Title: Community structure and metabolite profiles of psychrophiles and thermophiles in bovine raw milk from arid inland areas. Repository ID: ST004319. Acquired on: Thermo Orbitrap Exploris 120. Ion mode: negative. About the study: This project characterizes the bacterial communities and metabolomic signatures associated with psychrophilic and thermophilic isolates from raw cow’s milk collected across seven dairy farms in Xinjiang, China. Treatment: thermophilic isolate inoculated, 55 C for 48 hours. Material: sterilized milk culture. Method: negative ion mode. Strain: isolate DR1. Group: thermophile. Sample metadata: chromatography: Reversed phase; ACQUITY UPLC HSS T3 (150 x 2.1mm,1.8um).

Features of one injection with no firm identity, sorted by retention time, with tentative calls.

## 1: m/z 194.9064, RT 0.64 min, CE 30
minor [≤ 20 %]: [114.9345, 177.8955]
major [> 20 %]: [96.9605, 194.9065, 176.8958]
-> Reads as inorganic or metal-containing ion.

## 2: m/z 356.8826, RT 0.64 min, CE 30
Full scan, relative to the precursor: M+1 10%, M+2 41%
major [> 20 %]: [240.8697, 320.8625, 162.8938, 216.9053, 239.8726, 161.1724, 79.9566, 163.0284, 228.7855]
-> Reads as inorganic or metal-containing ion.

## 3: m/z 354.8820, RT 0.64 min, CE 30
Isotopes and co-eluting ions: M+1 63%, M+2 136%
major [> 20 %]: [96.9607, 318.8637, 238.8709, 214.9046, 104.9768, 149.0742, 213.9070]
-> Reads as inorganic or metal-containing ion.

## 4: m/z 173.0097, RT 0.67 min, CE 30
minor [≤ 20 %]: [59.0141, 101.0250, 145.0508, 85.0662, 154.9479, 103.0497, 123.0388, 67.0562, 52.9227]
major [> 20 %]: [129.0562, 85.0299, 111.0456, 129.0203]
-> C6H5O6-; most likely C6H6O6 as [M-H]-. No structure assigned. The spectrum may be mixed.

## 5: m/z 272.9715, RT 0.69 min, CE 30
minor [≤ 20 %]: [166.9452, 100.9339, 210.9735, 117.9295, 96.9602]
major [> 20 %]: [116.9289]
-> Reads as inorganic or metal-containing ion. The spectrum may be mixed.

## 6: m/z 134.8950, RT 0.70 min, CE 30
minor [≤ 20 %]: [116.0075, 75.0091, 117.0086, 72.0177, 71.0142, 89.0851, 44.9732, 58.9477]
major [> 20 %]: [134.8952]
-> Unknown.

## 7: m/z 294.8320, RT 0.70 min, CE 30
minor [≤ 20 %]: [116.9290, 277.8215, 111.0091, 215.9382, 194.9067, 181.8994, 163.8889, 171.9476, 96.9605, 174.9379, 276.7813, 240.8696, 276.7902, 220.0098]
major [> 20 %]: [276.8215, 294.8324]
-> Reads as inorganic or metal-containing ion.

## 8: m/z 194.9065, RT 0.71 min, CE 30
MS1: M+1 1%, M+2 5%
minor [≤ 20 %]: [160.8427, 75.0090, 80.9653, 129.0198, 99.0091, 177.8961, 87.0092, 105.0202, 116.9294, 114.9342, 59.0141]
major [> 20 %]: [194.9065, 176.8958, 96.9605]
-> Precursor loses H2O to 176.8958.

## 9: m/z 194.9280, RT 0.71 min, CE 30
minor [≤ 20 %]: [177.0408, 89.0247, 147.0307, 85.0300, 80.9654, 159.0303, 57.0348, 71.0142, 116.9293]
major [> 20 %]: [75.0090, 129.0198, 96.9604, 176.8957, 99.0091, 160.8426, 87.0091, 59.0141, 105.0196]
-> Reads as inorganic or metal-containing ion. A better scan would help confirm this. The spectrum may be mixed.

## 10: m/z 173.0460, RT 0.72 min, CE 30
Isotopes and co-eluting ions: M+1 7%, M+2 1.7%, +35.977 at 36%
minor [≤ 20 %]: [100.9683, 83.0505 [C5H7O- (loss of C2H2O4)], 155.0352 [C7H7O4- (loss of H2O)], 99.0089 [C4H3O3- (loss of C3H6O2)], 85.0659 [C5H9O- (loss of C2O4)], 101.0248 [C4H5O3- (loss of C3H4O2)], 145.0511 [C6H9O4- (loss of CO)], 59.0140 [C2H3O2-]]
major [> 20 %]: [154.9479, 111.0456 [C6H7O2- (loss of CH2O3)], 173.0459 [precursor], 129.0562 [C6H9O3- (loss of CO2)], 93.0350 [C6H5O- (loss of CH4O4)], 130.0879, 73.0298 [C3H5O2-], 85.0297 [C4H5O2- (loss of C3H4O3)], 137.0251 [C7H5O3- (loss of 2 H2O)], 129.0197 [C5H5O4- (loss of C2H4O)]]
-> The ion is C7H9O5-.

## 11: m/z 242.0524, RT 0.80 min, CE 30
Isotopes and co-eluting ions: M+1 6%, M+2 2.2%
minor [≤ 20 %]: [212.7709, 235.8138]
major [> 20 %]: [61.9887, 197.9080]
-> Ion formula probably C6H12NO9-.

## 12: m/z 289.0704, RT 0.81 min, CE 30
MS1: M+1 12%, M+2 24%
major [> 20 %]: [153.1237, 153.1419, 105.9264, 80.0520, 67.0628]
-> Ion formula probably C9H18ClO8-. This ion alone may not settle the call. Much of the strong signal is not assigned to this ion.

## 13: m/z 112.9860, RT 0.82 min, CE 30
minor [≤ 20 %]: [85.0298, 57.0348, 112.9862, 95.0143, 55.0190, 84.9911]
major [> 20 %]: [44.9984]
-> Ion formula probably C2F3O2-. Much of the strong signal is not assigned to this ion. The spectrum may be mixed.

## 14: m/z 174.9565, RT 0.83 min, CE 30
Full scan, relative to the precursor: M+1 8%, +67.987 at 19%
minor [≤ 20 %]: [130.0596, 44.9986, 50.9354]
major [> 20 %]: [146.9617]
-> Reads as inorganic or metal-containing ion.

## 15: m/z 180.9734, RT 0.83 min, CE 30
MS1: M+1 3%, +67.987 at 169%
minor [≤ 20 %]: [59.0141, 89.0251, 71.0143, 101.0247, 90.0285, 113.0259, 140.0854, 101.8891, 116.9685]
major [> 20 %]: [44.9984 [CHO2-], 112.9861 [C2F3O2- (loss of CHNaO2)]]
-> Likely Trifluoroacetic acid, O=C(O)C(F)(F)F (C2HF3O2, [M-H+HCOONa]-). This ion alone may not settle the call.

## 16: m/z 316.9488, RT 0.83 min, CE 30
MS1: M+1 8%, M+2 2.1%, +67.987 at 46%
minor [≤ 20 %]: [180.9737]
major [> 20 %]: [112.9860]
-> Reads as salt cluster ion (C5HO6F6Na2-).

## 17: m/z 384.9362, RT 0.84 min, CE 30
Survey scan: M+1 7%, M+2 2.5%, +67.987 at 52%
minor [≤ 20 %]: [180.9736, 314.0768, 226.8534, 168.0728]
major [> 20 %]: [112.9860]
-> Reads as inorganic or metal-containing ion.

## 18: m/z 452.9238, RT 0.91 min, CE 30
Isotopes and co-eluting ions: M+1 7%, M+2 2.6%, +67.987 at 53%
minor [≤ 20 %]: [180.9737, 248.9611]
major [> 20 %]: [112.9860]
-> Reads as salt cluster ion (C7H7O14Na6-).

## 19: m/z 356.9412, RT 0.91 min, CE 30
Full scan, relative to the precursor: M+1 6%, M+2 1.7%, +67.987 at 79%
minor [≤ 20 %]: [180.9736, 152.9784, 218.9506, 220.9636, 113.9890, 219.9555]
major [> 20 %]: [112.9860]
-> Reads as salt cluster ion (C5H6O11Na5-).

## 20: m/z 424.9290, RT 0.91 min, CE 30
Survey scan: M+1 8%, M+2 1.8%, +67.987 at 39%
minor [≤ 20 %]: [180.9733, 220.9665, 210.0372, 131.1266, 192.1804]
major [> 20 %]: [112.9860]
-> Reads as salt cluster ion (C6H7O13Na6-).

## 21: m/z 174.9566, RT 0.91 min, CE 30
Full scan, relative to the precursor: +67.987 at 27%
minor [≤ 20 %]: [44.9984 [CHO2-], 118.9668, 89.1042]
major [> 20 %]: [146.9616 [H5O5P2- (loss of CO)]]
-> Ion formula probably CH5O6P2-. A better scan would help confirm this.
Candidates for CH6O6P2 [M-H]-, with the chance of each: Medronic acid, O=P(O)(O)CP(=O)(O)O 32% | not listed 68%

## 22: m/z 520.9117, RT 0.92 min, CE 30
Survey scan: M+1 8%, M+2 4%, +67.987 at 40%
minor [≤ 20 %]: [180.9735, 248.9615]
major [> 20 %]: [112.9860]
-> Reads as inorganic or metal-containing ion.

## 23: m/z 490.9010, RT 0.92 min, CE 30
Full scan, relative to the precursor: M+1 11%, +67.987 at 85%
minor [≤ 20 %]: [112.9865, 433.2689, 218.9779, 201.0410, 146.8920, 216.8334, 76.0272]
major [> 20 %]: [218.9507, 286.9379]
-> Reads as inorganic or metal-containing ion.

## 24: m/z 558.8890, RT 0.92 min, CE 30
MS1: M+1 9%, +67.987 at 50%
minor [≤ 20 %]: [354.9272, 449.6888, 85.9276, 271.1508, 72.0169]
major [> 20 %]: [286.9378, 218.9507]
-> Reads as inorganic or metal-containing ion.

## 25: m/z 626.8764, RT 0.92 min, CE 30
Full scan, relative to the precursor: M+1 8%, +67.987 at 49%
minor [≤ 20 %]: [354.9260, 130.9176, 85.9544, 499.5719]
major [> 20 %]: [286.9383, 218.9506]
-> Reads as inorganic or metal-containing ion.
